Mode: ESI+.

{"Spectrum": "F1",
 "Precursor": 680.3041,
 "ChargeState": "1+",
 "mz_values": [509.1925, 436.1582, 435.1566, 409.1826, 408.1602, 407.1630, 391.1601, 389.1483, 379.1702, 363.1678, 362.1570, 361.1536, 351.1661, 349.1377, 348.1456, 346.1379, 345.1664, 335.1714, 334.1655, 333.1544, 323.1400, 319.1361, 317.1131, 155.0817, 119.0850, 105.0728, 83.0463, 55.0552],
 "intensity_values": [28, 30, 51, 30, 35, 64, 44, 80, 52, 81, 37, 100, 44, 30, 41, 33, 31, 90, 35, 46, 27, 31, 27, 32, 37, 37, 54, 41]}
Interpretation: By mass alone: 119.0850 C9H11+, 55.0552 C4H7+. Eluted at 1061 s.

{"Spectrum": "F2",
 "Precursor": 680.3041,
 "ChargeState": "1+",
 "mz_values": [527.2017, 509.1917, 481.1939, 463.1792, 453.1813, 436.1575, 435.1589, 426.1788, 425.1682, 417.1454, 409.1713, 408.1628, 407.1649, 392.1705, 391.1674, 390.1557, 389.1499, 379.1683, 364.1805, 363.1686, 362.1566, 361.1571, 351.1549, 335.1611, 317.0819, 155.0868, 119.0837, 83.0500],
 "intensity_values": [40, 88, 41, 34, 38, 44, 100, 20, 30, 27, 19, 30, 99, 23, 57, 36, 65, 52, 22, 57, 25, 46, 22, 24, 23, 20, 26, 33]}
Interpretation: By mass alone: 83.0500 C5H7O+. Eluted at 1062 s.

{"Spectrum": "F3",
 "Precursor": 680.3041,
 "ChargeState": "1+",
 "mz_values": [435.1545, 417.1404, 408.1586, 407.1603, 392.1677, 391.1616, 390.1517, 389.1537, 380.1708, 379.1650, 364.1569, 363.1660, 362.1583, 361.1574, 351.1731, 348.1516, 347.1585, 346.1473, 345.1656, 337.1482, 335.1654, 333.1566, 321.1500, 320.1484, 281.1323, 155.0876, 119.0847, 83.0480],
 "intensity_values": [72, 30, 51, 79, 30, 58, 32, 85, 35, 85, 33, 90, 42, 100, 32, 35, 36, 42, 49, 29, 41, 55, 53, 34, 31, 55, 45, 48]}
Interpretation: By mass alone: 119.0847 C9H11+. Eluted at 1062 s.

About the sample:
Organism or sample type: Sarcandra hainanensis
Mass spectrometer: 6520B Q-TOF LC/MS
Material: plant extract
Study: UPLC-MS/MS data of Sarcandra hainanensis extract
